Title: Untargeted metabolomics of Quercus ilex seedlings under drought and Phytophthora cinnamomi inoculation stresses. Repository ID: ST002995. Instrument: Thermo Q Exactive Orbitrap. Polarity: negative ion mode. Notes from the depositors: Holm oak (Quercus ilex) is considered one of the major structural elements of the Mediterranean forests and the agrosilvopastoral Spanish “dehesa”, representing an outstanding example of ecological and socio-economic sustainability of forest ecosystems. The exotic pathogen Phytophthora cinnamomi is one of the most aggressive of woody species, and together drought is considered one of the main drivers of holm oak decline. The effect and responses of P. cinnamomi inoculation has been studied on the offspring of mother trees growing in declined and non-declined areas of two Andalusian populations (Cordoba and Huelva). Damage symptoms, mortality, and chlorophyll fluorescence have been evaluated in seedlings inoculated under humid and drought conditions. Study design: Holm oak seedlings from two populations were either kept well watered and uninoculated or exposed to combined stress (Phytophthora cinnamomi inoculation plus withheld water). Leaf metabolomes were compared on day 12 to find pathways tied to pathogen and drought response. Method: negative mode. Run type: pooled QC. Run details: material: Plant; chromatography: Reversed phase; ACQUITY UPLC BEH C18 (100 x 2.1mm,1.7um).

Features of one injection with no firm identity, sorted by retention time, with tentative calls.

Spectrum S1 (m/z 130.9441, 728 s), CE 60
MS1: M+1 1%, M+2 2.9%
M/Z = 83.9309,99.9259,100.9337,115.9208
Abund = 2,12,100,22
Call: Reads as inorganic or metal-containing ion. Confidence 0.80.

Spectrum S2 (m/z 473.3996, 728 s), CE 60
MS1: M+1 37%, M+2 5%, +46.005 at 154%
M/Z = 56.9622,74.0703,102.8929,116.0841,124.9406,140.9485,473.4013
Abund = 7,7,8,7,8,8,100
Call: Composition C31H53O3-; not identified further. A better scan would help confirm this.

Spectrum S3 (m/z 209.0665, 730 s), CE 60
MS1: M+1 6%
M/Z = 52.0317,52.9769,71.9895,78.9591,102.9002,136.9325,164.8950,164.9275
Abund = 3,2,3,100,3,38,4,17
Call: Best ion formula, uncertain: C7H13O7-. Much of the strong signal is not assigned to this ion.

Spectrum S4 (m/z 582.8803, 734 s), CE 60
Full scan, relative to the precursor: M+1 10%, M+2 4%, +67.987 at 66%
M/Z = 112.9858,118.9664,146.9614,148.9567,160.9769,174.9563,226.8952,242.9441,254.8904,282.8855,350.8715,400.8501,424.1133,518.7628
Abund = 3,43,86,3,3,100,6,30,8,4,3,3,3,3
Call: Reads as inorganic or metal-containing ion. Confidence 0.80.

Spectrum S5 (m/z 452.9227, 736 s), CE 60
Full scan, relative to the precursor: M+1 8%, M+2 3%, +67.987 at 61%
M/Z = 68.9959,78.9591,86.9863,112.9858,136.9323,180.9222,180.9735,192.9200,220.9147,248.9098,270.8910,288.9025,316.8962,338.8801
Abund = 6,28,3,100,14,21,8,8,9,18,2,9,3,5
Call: Reads as inorganic or metal-containing ion. Confidence 0.80.

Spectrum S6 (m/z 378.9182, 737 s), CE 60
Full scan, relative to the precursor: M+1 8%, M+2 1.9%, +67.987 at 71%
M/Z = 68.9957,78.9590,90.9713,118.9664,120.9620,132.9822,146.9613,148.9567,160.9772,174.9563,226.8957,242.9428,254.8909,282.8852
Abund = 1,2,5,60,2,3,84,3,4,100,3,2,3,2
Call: Reads as inorganic or metal-containing ion. Confidence 0.80.

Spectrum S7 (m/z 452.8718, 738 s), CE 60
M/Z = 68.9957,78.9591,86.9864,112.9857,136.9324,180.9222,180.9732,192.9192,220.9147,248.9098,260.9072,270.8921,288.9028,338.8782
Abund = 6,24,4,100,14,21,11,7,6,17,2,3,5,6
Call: Reads as inorganic or metal-containing ion. Confidence 0.80. The spectrum may be mixed.

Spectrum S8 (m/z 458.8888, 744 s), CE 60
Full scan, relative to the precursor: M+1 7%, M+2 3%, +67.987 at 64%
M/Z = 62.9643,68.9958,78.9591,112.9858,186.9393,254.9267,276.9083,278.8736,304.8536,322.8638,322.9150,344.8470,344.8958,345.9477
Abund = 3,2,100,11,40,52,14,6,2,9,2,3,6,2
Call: Reads as inorganic or metal-containing ion. Confidence 0.80.

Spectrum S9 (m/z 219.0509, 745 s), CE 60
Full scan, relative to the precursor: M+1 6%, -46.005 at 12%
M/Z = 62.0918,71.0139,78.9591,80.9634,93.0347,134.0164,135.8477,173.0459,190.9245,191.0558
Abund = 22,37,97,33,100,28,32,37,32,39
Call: Composition C8H11O7-; not identified further. A better scan would help confirm this. Much of the strong signal is not assigned to this ion.

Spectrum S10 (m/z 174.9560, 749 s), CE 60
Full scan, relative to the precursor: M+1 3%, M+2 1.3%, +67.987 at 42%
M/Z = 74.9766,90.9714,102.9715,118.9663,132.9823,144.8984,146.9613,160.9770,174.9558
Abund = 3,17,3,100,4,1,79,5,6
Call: Reads as calcium adduct ion (CaC3H3O6-). Confidence 0.89.

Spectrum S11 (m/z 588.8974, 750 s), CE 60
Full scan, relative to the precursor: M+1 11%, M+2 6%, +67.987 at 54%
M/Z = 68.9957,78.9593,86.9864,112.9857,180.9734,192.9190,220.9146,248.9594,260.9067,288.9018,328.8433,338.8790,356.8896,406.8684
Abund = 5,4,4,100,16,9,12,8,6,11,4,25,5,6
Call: Reads as inorganic or metal-containing ion. Confidence 0.80.

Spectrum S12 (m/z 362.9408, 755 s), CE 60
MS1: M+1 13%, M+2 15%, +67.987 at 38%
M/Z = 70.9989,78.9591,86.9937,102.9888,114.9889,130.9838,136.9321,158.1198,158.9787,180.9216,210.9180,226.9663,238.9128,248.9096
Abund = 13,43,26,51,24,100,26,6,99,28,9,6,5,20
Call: Reads as inorganic or metal-containing ion. Confidence 0.80.

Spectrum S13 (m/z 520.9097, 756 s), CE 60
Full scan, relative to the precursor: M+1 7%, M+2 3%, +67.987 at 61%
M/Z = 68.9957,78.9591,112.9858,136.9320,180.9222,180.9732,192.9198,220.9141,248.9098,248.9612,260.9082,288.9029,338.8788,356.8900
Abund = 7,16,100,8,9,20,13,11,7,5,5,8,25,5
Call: Reads as inorganic or metal-containing ion. Confidence 0.80.

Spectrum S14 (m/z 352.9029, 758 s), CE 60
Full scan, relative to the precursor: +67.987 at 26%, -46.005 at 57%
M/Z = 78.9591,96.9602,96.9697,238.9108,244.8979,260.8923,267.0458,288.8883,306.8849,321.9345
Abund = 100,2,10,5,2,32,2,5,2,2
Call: Reads as inorganic or metal-containing ion. Confidence 0.80.

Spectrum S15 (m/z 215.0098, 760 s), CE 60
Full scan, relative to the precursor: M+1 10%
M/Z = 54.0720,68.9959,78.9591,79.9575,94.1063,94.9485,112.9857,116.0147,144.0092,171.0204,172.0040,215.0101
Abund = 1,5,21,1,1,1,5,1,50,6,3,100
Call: Best ion formula, uncertain: C10H3N2O4-. This spectrum alone may not be enough to confirm it. Confidence 0.84.
Structure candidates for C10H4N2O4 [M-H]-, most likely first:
pyrrolo[3,4-f]isoindole-1,3,5,7-tetrone, O=c1[nH]c(=O)c2cc3c(=O)[nH]c(=O)c3cc12: 0.31
pyrrolo[3,4-e]isoindole-1,3,6,8-tetrone, O=c1[nH]c(=O)c2c1ccc1c(=O)[nH]c(=O)c12: 0.06
[1,3]oxazino[4,5-g][3,1]benzoxazine-4,9-dione, O=c1ocnc2cc3c(=O)ocnc3cc12: 0.04
3,5-diiminofuro[3,4-f][2]benzofuran-1,7-dione, N=c1oc(=O)c2cc3c(=O)oc(=N)c3cc12: 0.04
other: 0.55

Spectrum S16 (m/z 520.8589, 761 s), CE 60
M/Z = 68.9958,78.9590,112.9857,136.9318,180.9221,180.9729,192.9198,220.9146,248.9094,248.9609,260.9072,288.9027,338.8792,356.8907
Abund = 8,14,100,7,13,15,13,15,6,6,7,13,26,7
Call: Reads as inorganic or metal-containing ion. Confidence 0.80. The spectrum may be mixed.

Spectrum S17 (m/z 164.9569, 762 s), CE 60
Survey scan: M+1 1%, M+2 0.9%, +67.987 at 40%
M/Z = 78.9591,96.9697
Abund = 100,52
ion = O3P- (CH3NaO3 lost),H2O4P- (CHNaO2 lost)
Call: [M+Na-2H]- of CH5O6P; best candidate, uncertain: dihydroxymethyl dihydrogen phosphate, O=P(O)(O)OC(O)O. This ion alone may not settle the call. Confidence 0.59.

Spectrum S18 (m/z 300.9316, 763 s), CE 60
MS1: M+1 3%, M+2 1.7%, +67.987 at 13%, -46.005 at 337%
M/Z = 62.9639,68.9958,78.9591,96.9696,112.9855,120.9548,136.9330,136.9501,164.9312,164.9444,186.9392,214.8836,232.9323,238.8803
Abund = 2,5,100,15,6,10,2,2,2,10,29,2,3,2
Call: Reads as inorganic or metal-containing ion. Confidence 0.80.

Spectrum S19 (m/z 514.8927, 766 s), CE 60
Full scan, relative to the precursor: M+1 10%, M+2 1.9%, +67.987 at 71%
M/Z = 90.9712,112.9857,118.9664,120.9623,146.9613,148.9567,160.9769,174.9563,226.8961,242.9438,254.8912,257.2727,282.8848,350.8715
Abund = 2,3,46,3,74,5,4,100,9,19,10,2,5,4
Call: Reads as inorganic or metal-containing ion. Confidence 0.80.

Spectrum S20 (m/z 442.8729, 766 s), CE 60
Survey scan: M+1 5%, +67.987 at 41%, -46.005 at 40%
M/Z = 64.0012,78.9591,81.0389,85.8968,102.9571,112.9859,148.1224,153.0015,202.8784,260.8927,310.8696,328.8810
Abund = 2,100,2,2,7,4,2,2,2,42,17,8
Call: Reads as inorganic or metal-containing ion. Confidence 0.65.

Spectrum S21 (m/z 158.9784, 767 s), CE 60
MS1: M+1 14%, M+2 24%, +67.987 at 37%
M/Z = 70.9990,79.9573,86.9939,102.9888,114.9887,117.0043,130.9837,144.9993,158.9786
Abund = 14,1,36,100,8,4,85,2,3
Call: Reads as magnesium adduct ion (MgC3H3O6-). Confidence 0.86.

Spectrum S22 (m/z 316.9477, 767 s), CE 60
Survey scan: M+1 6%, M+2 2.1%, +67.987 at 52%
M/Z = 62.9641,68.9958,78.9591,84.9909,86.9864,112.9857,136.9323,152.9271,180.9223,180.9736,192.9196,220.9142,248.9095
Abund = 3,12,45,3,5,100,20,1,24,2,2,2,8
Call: Reads as inorganic or metal-containing ion. Confidence 0.80.

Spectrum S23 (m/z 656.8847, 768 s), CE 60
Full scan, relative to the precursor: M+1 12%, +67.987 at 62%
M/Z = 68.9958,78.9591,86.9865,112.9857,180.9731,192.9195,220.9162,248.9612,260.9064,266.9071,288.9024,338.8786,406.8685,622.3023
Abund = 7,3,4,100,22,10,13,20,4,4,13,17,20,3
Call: Reads as inorganic or metal-containing ion. Confidence 0.80.

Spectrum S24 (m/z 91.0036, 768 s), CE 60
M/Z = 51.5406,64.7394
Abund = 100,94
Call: Best ion formula, uncertain: C2H3O4-. A better scan would help confirm this.

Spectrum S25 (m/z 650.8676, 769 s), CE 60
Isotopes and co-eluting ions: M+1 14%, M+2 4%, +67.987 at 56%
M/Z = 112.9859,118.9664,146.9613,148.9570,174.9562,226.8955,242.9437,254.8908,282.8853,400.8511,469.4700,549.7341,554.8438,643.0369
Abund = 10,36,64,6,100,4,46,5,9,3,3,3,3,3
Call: Reads as inorganic or metal-containing ion. Confidence 0.80.

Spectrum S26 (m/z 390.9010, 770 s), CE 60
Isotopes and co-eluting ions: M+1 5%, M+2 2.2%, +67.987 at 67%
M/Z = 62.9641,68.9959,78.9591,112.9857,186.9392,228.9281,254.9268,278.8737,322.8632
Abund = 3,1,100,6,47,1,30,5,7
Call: Reads as inorganic or metal-containing ion. Confidence 0.80.

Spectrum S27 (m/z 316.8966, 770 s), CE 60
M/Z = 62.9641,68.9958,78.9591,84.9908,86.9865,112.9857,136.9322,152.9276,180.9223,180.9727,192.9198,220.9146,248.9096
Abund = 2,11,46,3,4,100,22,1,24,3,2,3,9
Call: Reads as inorganic or metal-containing ion. Confidence 0.80. The spectrum may be mixed.

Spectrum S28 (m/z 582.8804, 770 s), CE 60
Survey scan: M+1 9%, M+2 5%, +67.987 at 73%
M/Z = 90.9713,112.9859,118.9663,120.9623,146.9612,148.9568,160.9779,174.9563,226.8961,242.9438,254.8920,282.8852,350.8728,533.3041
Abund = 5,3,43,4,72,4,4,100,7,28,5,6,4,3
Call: Reads as inorganic or metal-containing ion. Confidence 0.80.

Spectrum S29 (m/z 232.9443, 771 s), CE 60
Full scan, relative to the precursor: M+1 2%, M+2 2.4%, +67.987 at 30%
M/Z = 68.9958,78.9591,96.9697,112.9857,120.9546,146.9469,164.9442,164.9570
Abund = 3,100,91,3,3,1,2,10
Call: Reads as inorganic or metal-containing ion. Confidence 0.80.
